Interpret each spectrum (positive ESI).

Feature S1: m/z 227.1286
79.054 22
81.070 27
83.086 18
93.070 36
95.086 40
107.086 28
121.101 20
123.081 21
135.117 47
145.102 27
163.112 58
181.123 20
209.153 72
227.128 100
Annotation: Ion C12H19O4+, likely [M+H]+ of C12H18O4; structure open. Retention time: 366 s.
Annotated peaks: 79.054 = C6H7+ (C6H12O4 lost); 81.070 = C6H9+ (C6H10O4 lost); 83.086 = C6H11+ (C6H8O4 lost); 93.070 = C7H9+ (C5H10O4 lost); 95.086 = C7H11+ (C5H8O4 lost); 107.086 = C8H11+ (C4H8O4 lost); 121.101 = C9H13+ (C3H6O4 lost); 123.081 = C8H11O+ (C4H8O3 lost); 135.117 = C10H15+ (C2H4O4 lost); 145.102 = C11H13+ (CH6O4 lost); 163.112 = C11H15O+ (CH2O2 + H2O lost); 181.123 = C11H17O2+ (CH2O2 lost); 227.128 = precursor

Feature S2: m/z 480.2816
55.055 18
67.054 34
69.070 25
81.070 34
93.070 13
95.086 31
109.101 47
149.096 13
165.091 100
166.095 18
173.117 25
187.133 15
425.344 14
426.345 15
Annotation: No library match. Ranked ion formulas (unconfirmed): C22H42NO10+ 0.59. The first would be C22H38O10 as [M+NH4]+. If C22H42NO10+: fragments: 187.133 C10H19O3+, 173.117 C9H17O3+, 165.091 C10H13O2+, 149.096 C10H13O+, 109.101 C8H13+, 95.086 C7H11+, 93.070 C7H9+, 81.070 C6H9+, 69.070 C5H9+, 67.054 C5H7+, 55.055 C4H7+. Retention time: 454 s.

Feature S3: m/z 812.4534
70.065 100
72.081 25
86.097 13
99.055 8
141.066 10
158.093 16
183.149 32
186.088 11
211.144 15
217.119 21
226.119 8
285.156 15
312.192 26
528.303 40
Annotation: Best ion formula, uncertain: C36H62N9O12+. Retention time: 234 s.
Annotated peaks: 70.065 = C4H8N+; 72.081 = C4H10N+; 86.097 = C5H12N+; 99.055 = C4H7N2O+; 141.066 = C6H9N2O2+; 158.093 = C6H12N3O2+; 183.149 = C10H19N2O+; 186.088 = C7H12N3O3+; 211.144 = C11H19N2O2+; 217.119 = C9H17N2O4+; 226.119 = C10H16N3O3+; 312.192 = C15H26N3O4+

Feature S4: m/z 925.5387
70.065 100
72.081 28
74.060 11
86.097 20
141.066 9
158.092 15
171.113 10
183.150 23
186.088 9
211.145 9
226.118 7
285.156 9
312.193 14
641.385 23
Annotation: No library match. Formula: undetermined. Small ions: 171.113 C8H15N2O2+, 158.092 C6H12N3O2+, 141.066 C6H9N2O2+, 86.097 C5H12N+, 74.060 C3H8NO+, 72.081 C4H10N+, 70.065 C4H8N+. Commonly read as 86.097 (leucine or isoleucine immonium), 70.065 (proline immonium), though other structures fit. Retention time: 270 s.

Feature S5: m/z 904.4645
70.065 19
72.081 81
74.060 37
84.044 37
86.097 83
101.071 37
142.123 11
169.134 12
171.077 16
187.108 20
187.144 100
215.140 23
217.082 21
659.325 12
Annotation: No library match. Formula: undetermined. Small ions: 171.077 C7H11N2O3+, 169.134 C9H17N2O+, 142.123 C8H16NO+, 101.071 C4H9N2O+, 86.097 C5H12N+, 84.044 C4H6NO+, 74.060 C3H8NO+, 72.081 C4H10N+, 70.065 C4H8N+. Commonly read as 86.097 (leucine or isoleucine immonium), 84.044 (glutamate or glutamine fragment), 70.065 (proline immonium), though other structures fit. Retention time: 253 s.

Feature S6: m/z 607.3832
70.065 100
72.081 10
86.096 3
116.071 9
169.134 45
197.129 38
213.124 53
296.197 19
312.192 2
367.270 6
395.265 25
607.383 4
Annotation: [M+H]+ of C30H50N6O7; a weak lead is CC(C)C(NC(=O)C1CCCN1)C(=O)NC(C(=O)NC(C(=O)N1CCCC1C(=O)N1CCCC1C(=O)O)C(C)C)C(C)C or something close to it. Class: Polypeptides. Retention time: 244 s.
Annotated peaks: 70.065 = C4H8N+; 72.081 = C4H10N+; 116.071 = C5H10NO2+; 169.134 = C9H17N2O+; 197.129 = C10H17N2O2+; 213.124 = C10H17N2O3+; 296.197 = C15H26N3O3+; 395.265 = C20H35N4O4+; 607.383 = precursor
Chance of each structure for C30H50N6O7 [M+H]+: CC(C)C(NC(=O)C1CCCN1)C(=O)NC(C(=O)NC(C(=O)N1CCCC1C(=O)N1CCCC1C(=O)O)C(C)C)C(C)C (0.62); not listed (0.38)

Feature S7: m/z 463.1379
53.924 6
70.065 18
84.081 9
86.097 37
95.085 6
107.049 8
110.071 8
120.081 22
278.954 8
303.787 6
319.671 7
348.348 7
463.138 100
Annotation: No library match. Ranked ion formulas (unconfirmed): C22H19N6O6+ 0.11. Small ions: 120.081 C8H10N+, 110.071 C5H8N3+, 95.085 C7H11+, 86.097 C5H12N+, 84.081 C5H10N+, 70.065 C4H8N+. Commonly read as 120.081 (phenylalanine immonium), 110.071 (histidine immonium), 86.097 (leucine or isoleucine immonium), though other structures fit. Retention time: 277 s.

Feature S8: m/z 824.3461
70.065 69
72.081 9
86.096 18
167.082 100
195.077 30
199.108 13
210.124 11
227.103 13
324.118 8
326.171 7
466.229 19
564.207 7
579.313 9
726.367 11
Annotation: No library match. Formula: undetermined. Mass differences fit H3PO4 to 726.367. Small ions: 167.082 C8H11N2O2+, 86.096 C5H12N+, 72.081 C4H10N+, 70.065 C4H8N+. Commonly read as 86.096 (leucine or isoleucine immonium), 70.065 (proline immonium), though other structures fit. Retention time: 226 s.

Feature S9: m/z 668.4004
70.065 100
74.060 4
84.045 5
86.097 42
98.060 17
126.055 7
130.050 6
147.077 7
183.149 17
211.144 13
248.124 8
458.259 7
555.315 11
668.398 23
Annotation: [M+H]+ of C31H53N7O9; a weak lead is CCC(C)C(N)C(=O)N1CCCC1C(=O)N1CCCC1C(=O)NC(CC(C)C)C(=O)NC(C(=O)NC(CCC(N)=O)C(=O)O)C(C)O or something close to it. Class: Polypeptides. Retention time: 244 s.
Annotated peaks: 70.065 = C4H8N+; 74.060 = C3H8NO+; 84.045 = C4H6NO+; 86.097 = C5H12N+; 98.060 = C5H8NO+; 126.055 = C6H8NO2+; 130.050 = C5H8NO3+; 147.077 = C5H11N2O3+; 183.149 = C10H19N2O+; 211.144 = C11H19N2O2+; 248.124 = C9H18N3O5+; 458.259 = C15H36N7O9+; 555.315 = C25H43N6O8+ (C6H11NO lost); 668.398 = precursor
Chance of each structure for C31H53N7O9 [M+H]+: CCC(C)C(N)C(=O)N1CCCC1C(=O)N1CCCC1C(=O)NC(CC(C)C)C(=O)NC(C(=O)NC(CCC(N)=O)C(=O)O)C(C)O (0.20); not listed (0.80)

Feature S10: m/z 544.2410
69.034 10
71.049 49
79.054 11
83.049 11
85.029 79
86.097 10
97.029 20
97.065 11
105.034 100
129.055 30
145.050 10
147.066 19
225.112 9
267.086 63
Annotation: Ion C25H38NO12+, likely [M+NH4]+ of C25H34O12; structure open. Retention time: 274 s.
Annotated peaks: 69.034 = C4H5O+; 71.049 = C4H7O+; 79.054 = C6H7+; 83.049 = C5H7O+; 85.029 = C4H5O2+; 97.029 = C5H5O2+; 97.065 = C6H9O+; 105.034 = C7H5O+; 129.055 = C6H9O3+; 145.050 = C6H9O4+; 147.066 = C6H11O4+; 225.112 = C12H17O4+; 267.086 = C13H15O6+

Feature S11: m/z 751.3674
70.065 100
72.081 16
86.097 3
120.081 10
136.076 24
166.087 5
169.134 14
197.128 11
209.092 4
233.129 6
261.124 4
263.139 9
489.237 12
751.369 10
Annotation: [M+H]+ of C38H50N6O10; a weak lead is CC(C)C(NC(=O)C1CCCN1C(=O)C(N)Cc1ccc(O)cc1)C(=O)NC(CCC(=O)O)C(=O)N1CCCC1C(=O)NC(Cc1ccccc1)C(=O)O or something close to it. Class: Carboxylic acids and derivatives. Retention time: 265 s.
Annotated peaks: 70.065 = C4H8N+; 72.081 = C4H10N+; 120.081 = C8H10N+; 136.076 = C8H10NO+; 166.087 = C9H12NO2+; 169.134 = C9H17N2O+; 197.128 = C10H17N2O2+; 233.129 = C13H17N2O2+; 263.139 = C14H19N2O3+; 751.369 = precursor
Chance of each structure for C38H50N6O10 [M+H]+: CC(C)C(NC(=O)C1CCCN1C(=O)C(N)Cc1ccc(O)cc1)C(=O)NC(CCC(=O)O)C(=O)N1CCCC1C(=O)NC(Cc1ccccc1)C(=O)O (0.62); not listed (0.38)

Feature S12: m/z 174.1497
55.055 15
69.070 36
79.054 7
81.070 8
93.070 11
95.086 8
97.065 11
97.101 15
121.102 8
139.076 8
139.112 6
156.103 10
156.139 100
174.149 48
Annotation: Tentatively 9-aminononanoic acid, NCCCCCCCCC(=O)O (C9H19NO2, [M+H]+). Retention time: 215 s.
Annotated peaks: 55.055 = C4H7+ (C5H13NO2 lost); 69.070 = C5H9+ (C4H11NO2 lost); 79.054 = C6H7+ (C3H13NO2 lost); 81.070 = C6H9+ (C3H11NO2 lost); 93.070 = C7H9+ (C2H11NO2 lost); 95.086 = C7H11+ (C2H9NO2 lost); 97.065 = C6H9O+ (C3H11NO lost); 97.101 = C7H13+ (C2H7NO2 lost); 121.102 = C9H13+ (2 H2O + NH3 lost); 139.112 = C9H15O+ (H2O + NH3 lost); 156.139 = C9H18NO+ (H2O lost); 174.149 = precursor
Chance of each structure for C9H19NO2 [M+H]+: 9-aminononanoic acid, NCCCCCCCCC(=O)O (0.66); not listed (0.34)

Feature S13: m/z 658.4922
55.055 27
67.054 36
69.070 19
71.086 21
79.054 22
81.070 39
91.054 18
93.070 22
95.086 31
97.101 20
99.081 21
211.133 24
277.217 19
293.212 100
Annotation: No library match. Ranked ion formulas (unconfirmed): C36H68NO9+ 0.37. Small ions: 99.081 C6H11O+, 97.101 C7H13+, 95.086 C7H11+, 93.070 C7H9+, 91.054 C7H7+, 81.070 C6H9+, 79.054 C6H7+, 71.086 C5H11+, 69.070 C5H9+, 67.054 C5H7+, 55.055 C4H7+. Commonly read as 91.054 (benzyl or tropylium), though other structures fit. Retention time: 433 s.

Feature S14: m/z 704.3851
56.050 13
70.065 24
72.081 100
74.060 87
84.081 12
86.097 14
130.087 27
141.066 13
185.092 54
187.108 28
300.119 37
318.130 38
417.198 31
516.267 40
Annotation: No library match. Formula: undetermined. Small ions: 141.066 C6H9N2O2+, 130.087 C6H12NO2+, 86.097 C5H12N+, 84.081 C5H10N+, 74.060 C3H8NO+, 72.081 C4H10N+, 70.065 C4H8N+, 56.050 C3H6N+. Commonly read as 70.065 (proline immonium), though other structures fit. Retention time: 230 s.

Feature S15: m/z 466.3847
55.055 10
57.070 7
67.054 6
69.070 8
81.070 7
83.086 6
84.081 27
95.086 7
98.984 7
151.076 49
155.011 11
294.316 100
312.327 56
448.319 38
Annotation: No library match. Formula: undetermined. Small ions: 95.086 C7H11+, 84.081 C5H10N+, 83.086 C6H11+, 81.070 C6H9+, 69.070 C5H9+, 67.054 C5H7+, 57.070 C4H9+, 55.055 C4H7+. Commonly read as 84.081 (lysine or pipecolate immonium), though other structures fit. Retention time: 511 s.

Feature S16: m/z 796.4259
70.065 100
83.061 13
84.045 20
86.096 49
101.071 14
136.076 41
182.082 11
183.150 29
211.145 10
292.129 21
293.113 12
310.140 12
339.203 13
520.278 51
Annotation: Best ion formula, uncertain: C40H58N7O10+. Retention time: 260 s.
Annotated peaks: 70.065 = C4H8N+; 83.061 = C4H7N2+; 84.045 = C4H6NO+; 86.096 = C5H12N+; 101.071 = C4H9N2O+; 136.076 = C8H10NO+; 182.082 = C9H12NO3+; 183.150 = C10H19N2O+; 211.145 = C11H19N2O2+; 293.113 = C14H17N2O5+; 520.278 = C25H38N5O7+

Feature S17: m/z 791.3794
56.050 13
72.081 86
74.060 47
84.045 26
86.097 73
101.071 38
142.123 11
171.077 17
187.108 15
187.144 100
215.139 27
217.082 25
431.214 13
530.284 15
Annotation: Ion C32H55N8O15+, likely [M+H]+ of C32H54N8O15; structure open. Class: Carboxylic acids and derivatives. Retention time: 210 s.
Annotated peaks: 56.050 = C3H6N+; 72.081 = C4H10N+; 74.060 = C3H8NO+; 84.045 = C4H6NO+; 86.097 = C5H12N+; 101.071 = C4H9N2O+; 142.123 = C8H16NO+; 171.077 = C7H11N2O3+; 187.108 = C8H15N2O3+; 187.144 = C9H19N2O2+; 215.139 = C10H19N2O3+; 217.082 = C8H13N2O5+

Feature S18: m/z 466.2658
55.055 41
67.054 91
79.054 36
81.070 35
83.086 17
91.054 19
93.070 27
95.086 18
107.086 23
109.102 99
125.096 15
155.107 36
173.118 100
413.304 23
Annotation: Best ion formula, uncertain: C21H40NO10+. Retention time: 412 s.
Annotated peaks: 55.055 = C4H7+; 67.054 = C5H7+; 79.054 = C6H7+; 81.070 = C6H9+; 83.086 = C6H11+; 91.054 = C7H7+; 93.070 = C7H9+; 95.086 = C7H11+; 107.086 = C8H11+; 109.102 = C8H13+; 125.096 = C8H13O+; 155.107 = C9H15O2+; 173.118 = C9H17O3+

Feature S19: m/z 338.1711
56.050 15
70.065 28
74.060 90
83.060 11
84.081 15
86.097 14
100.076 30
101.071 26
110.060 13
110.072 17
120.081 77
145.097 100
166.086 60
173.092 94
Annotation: [M+H]+ of C16H23N3O5; a weak lead is Thr-Ala-Phe, CC(NC(=O)C(N)C(C)O)C(=O)NC(Cc1ccccc1)C(=O)O or something close to it. Retention time: 212 s.
Annotated peaks: 56.050 = C3H6N+; 70.065 = C4H8N+; 74.060 = C3H8NO+; 83.060 = C4H7N2+; 84.081 = C5H10N+; 86.097 = C5H12N+; 100.076 = C5H10NO+; 101.071 = C4H9N2O+; 110.060 = C6H8NO+; 110.072 = C5H8N3+; 120.081 = C8H10N+; 145.097 = C6H13N2O2+ (C10H11NO3 lost); 166.086 = C9H12NO2+ (C7H12N2O3 lost); 173.092 = C7H13N2O3+ (C9H11NO2 lost)
Chance of each structure for C16H23N3O5 [M+H]+: Thr-Ala-Phe, CC(NC(=O)C(N)C(C)O)C(=O)NC(Cc1ccccc1)C(=O)O (0.27); Ala-Thr-Phe, CC(N)C(=O)NC(C(=O)NC(Cc1ccccc1)C(=O)O)C(C)O (0.05); not listed (0.68)

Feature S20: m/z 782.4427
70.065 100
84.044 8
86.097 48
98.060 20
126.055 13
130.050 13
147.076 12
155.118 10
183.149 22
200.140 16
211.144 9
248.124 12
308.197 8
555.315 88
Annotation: [M+H]+ of C35H59N9O11; a weak lead is CCC(C)C(NC(=O)C(N)CC(N)=O)C(=O)N1CCCC1C(=O)N1CCCC1C(=O)NC(CC(C)C)C(=O)NC(C(=O)NC(CCC(N)=O)C(=O)O)C(C)O or something close to it. Class: Polypeptides. Retention time: 243 s.
Annotated peaks: 70.065 = C4H8N+; 84.044 = C4H6NO+; 86.097 = C5H12N+; 98.060 = C5H8NO+; 126.055 = C6H8NO2+; 130.050 = C5H8NO3+; 147.076 = C5H11N2O3+; 155.118 = C8H15N2O+; 183.149 = C10H19N2O+; 200.140 = C9H18N3O2+; 211.144 = C11H19N2O2+; 248.124 = C9H18N3O5+; 308.197 = C16H26N3O3+
Chance of each structure for C35H59N9O11 [M+H]+: CCC(C)C(NC(=O)C(N)CC(N)=O)C(=O)N1CCCC1C(=O)N1CCCC1C(=O)NC(CC(C)C)C(=O)NC(C(=O)NC(CCC(N)=O)C(=O)O)C(C)O (0.10); not listed (0.90)

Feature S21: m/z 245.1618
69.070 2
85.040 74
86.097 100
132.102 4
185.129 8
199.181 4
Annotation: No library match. Ranked ion formulas (unconfirmed): C10H21N4O3+ 0.71. The first would be C10H20N4O3 as [M+H]+. If C10H21N4O3+: assigned ions: 185.129 C9H17N2O2+, 132.102 C6H14NO2+, 86.097 C5H12N+, 85.040 C3H5N2O+. Retention time: 225 s.

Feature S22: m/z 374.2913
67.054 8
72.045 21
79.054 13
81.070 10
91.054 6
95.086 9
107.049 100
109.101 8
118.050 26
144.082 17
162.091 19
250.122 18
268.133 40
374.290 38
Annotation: Best ion formula, uncertain: C20H40NO5+. Retention time: 411 s.
Annotated peaks: 67.054 = C5H7+; 72.045 = C3H6NO+; 79.054 = C6H7+; 81.070 = C6H9+; 91.054 = C7H7+; 95.086 = C7H11+; 107.049 = C7H7O+; 109.101 = C8H13+; 118.050 = C4H8NO3+; 144.082 = C10H10N+; 162.091 = C10H12NO+; 374.290 = precursor
Chance of each structure for C20H36O5 [M+NH4]+: 13,14-dihydro Prostaglandin E1, CCCCCC(O)CCC1C(O)CC(=O)C1CCCCCCC(=O)O (0.10); not listed (0.90)

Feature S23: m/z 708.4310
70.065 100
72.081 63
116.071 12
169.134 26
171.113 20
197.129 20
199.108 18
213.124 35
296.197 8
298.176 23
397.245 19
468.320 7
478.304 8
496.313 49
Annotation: [M+H]+ of C34H57N7O9; a weak lead is CC(C)C(NC(=O)C(NC(=O)C1CCCN1C(=O)C(N)C(C)O)C(C)C)C(=O)NC(C(=O)N1CCCC1C(=O)N1CCCC1C(=O)O)C(C)C or something close to it. Class: Polypeptides. Retention time: 247 s.
Annotated peaks: 70.065 = C4H8N+; 72.081 = C4H10N+; 116.071 = C5H10NO2+; 169.134 = C9H17N2O+; 171.113 = C8H15N2O2+; 197.129 = C10H17N2O2+; 199.108 = C9H15N2O3+; 213.124 = C10H17N2O3+; 296.197 = C15H26N3O3+; 298.176 = C14H24N3O4+; 468.320 = C23H42N5O5+; 478.304 = C24H40N5O5+; 496.313 = C24H42N5O6+
Chance of each structure for C34H57N7O9 [M+H]+: CC(C)C(NC(=O)C(NC(=O)C1CCCN1C(=O)C(N)C(C)O)C(C)C)C(=O)NC(C(=O)N1CCCC1C(=O)N1CCCC1C(=O)O)C(C)C (0.54); not listed (0.46)

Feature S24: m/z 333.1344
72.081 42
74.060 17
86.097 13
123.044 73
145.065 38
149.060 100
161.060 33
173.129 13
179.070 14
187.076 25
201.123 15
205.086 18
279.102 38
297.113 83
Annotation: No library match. Formula: undetermined. Mass differences fit 2 H2O to 297.113, 3 H2O to 279.102, C6H10O4 to 187.076. Small ions: 173.129 C8H17N2O2+, 123.044 C7H7O2+, 86.097 C5H12N+, 74.060 C3H8NO+, 72.081 C4H10N+. Retention time: 233 s.

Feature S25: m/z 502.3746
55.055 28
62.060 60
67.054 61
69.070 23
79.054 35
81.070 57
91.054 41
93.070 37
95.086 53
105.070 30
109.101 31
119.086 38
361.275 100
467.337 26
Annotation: Best ion formula, uncertain: C27H52NO7+. This spectrum alone may not be enough to confirm it. Retention time: 444 s.
Annotated peaks: 55.055 = C4H7+; 67.054 = C5H7+; 69.070 = C5H9+; 79.054 = C6H7+; 81.070 = C6H9+; 91.054 = C7H7+; 93.070 = C7H9+; 95.086 = C7H11+; 105.070 = C8H9+; 109.101 = C8H13+; 119.086 = C9H11+; 467.337 = C27H47O6+ (H2O + NH3 lost)

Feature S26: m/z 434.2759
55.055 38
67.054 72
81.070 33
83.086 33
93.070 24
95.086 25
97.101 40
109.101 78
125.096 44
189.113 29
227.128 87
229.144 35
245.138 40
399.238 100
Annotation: Ion C21H40NO8+, likely [M+NH4]+ of C21H36O8; structure open. Retention time: 366 s.
Annotated peaks: 55.055 = C4H7+; 67.054 = C5H7+; 81.070 = C6H9+; 83.086 = C6H11+; 93.070 = C7H9+; 95.086 = C7H11+; 97.101 = C7H13+; 109.101 = C8H13+; 125.096 = C8H13O+; 189.113 = C9H17O4+; 227.128 = C12H19O4+; 229.144 = C12H21O4+; 245.138 = C12H21O5+ (C9H19NO3 lost); 399.238 = C21H35O7+ (H2O + NH3 lost)

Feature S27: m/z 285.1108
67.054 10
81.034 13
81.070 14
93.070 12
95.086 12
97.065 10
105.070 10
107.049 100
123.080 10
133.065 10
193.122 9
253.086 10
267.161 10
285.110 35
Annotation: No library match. Ranked ion formulas (unconfirmed): C15H16F3O2+ 0.09. Small ions: 107.049 C7H7O+, 105.070 C8H9+, 97.065 C6H9O+, 95.086 C7H11+, 93.070 C7H9+, 81.070 C6H9+, 81.034 C5H5O+, 67.054 C5H7+. Retention time: 286 s.

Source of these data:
Organism or sample type: Mus musculus
Instrument: Q Exactive
Study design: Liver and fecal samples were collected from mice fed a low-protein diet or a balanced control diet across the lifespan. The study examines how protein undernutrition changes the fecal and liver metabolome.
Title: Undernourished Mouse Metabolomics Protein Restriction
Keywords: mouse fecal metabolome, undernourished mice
